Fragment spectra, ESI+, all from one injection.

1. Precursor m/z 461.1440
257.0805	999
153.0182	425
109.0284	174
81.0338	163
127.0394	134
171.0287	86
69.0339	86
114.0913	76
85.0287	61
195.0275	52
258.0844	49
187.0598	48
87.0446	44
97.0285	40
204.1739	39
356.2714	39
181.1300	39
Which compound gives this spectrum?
By mass alone: 127.0394 C6H7O3+, 114.0913 C6H12NO+, 109.0284 C6H5O2+, 85.0287 C4H5O2+, 81.0338 C5H5O+, 69.0339 C4H5O+. tR 3.7 min.

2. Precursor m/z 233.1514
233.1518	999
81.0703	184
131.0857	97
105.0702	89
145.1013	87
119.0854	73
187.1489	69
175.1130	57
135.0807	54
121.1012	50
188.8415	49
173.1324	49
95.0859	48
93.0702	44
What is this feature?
By mass alone: 95.0859 C7H11+, 93.0702 C7H9+, 81.0703 C6H9+. tR 3.7 min.

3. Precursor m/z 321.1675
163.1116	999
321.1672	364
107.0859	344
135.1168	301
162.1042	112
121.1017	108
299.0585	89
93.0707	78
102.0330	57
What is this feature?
By mass alone: 107.0859 C8H11+. tR 3.7 min.

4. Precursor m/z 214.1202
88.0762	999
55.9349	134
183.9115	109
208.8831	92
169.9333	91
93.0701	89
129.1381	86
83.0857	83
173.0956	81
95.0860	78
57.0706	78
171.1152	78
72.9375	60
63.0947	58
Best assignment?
By mass alone: 95.0860 C7H11+, 93.0701 C7H9+, 88.0762 C4H10NO+, 83.0857 C6H11+, 57.0706 C4H9+. tR 3.7 min.

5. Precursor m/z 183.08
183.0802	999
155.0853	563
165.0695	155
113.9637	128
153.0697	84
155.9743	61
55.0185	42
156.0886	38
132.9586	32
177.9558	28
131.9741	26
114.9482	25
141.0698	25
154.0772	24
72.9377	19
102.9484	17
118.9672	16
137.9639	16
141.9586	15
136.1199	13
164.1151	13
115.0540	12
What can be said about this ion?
Probably not a sample metabolite as such: calcium adduct ion, CaC7H15N2O+. Estimated probability 0.60. tR 3.8 min.

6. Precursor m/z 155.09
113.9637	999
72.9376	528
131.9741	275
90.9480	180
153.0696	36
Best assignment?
Reads as inorganic or metal-containing ion. Estimated probability 0.80. tR 3.8 min.

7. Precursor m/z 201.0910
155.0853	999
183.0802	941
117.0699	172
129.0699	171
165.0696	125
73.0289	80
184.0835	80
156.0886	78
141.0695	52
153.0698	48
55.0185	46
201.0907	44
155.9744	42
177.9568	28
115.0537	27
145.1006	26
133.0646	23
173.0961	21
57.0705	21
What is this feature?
By mass alone: 155.0853 C12H11+, 141.0695 C11H9+, 129.0699 C10H9+, 117.0699 C9H9+, 73.0289 C3H5O2+. tR 3.8 min.

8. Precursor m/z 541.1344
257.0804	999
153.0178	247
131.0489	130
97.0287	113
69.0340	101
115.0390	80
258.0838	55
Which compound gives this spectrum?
By mass alone: 115.0390 C5H7O3+, 97.0287 C5H5O2+, 69.0340 C4H5O+. tR 3.9 min.

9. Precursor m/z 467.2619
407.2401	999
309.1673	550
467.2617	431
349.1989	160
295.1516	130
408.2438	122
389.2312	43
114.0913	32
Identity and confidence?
No annotation. tR 3.9 min.

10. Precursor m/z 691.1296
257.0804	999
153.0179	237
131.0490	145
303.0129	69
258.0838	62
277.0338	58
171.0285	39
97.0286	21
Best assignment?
No confident match or formula. tR 4.0 min.

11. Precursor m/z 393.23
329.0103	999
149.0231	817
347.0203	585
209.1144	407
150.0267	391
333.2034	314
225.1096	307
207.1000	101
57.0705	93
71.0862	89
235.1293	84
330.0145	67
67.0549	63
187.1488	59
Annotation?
By mass alone: 71.0862 C5H11+, 67.0549 C5H7+, 57.0705 C4H9+. tR 4.2 min.

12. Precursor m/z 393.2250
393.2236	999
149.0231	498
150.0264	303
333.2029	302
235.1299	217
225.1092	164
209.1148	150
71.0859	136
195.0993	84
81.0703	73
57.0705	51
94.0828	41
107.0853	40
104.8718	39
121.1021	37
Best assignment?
By mass alone: 107.0853 C8H11+, 81.0703 C6H9+, 71.0859 C5H11+, 57.0705 C4H9+. tR 4.2 min.

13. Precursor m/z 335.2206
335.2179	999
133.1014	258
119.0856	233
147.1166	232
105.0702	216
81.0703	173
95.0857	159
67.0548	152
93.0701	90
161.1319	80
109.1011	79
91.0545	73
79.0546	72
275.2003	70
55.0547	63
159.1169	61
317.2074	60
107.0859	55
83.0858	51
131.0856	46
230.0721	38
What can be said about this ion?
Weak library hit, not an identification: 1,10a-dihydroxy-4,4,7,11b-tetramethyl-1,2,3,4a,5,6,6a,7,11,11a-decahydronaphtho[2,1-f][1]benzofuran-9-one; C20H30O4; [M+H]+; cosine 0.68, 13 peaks. By mass alone: 159.1169 C12H15+, 147.1166 C11H15+, 131.0856 C10H11+, 119.0856 C9H11+, 109.1011 C8H13+, 107.0859 C8H11+, 105.0702 C8H9+, 95.0857 C7H11+, 93.0701 C7H9+, 91.0545 C7H7+, 83.0858 C6H11+, 81.0703 C6H9+, 79.0546 C6H7+, 67.0548 C5H7+, 55.0547 C4H7+. tR 4.3 min.

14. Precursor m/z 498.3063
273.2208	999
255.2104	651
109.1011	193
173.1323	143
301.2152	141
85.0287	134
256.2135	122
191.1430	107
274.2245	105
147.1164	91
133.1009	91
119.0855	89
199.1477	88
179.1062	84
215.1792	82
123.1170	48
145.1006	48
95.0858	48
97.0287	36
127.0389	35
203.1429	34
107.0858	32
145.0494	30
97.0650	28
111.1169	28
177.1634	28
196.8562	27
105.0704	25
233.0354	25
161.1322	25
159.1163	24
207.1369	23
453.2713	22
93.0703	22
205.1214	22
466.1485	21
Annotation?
By mass alone: 173.1323 C13H17+, 147.1164 C11H15+, 119.0855 C9H11+, 109.1011 C8H13+, 85.0287 C4H5O2+. tR 4.3 min.

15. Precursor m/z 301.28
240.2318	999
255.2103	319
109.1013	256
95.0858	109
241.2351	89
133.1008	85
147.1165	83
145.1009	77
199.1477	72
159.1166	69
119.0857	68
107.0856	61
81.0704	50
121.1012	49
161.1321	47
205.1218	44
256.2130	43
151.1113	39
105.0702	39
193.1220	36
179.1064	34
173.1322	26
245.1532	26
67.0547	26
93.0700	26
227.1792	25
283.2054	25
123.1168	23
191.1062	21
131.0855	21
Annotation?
By mass alone: 95.0858 C7H11+, 81.0704 C6H9+. tR 4.3 min.

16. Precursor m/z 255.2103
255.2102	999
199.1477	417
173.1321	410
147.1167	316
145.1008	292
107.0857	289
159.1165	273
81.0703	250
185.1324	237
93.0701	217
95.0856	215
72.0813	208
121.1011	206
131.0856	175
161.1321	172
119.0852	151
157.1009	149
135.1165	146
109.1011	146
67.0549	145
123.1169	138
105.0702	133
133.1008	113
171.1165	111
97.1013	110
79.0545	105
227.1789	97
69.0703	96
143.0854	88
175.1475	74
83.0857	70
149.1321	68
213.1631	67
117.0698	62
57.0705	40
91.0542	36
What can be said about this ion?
By mass alone: 173.1321 C13H17+, 171.1165 C13H15+, 161.1321 C12H17+, 159.1165 C12H15+, 157.1009 C12H13+, 149.1321 C11H17+, 147.1167 C11H15+, 145.1008 C11H13+, 143.0854 C11H11+, 131.0856 C10H11+, 123.1169 C9H15+, 119.0852 C9H11+, 117.0698 C9H9+, 109.1011 C8H13+, 107.0857 C8H11+, 105.0702 C8H9+, 97.1013 C7H13+, 95.0856 C7H11+, 93.0701 C7H9+, 91.0542 C7H7+, 83.0857 C6H11+, 81.0703 C6H9+, 79.0545 C6H7+, 69.0703 C5H9+, 67.0549 C5H7+, 57.0705 C4H9+. tR 4.3 min.

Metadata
Organism or sample type: Euphorbiaceae
MS platform: Q-Exactive Plus
Study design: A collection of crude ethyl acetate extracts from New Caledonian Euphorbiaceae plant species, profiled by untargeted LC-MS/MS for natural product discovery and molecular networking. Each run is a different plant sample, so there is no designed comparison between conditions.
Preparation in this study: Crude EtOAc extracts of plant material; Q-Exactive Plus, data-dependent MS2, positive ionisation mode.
Method: Q-Exactive Plus, ddMS2, positive mode
Setting: New Caledonia
Extract: ethyl acetate
Material: plant crude extract
Study: New Caledonian Euphorbiaceae part1
MassIVE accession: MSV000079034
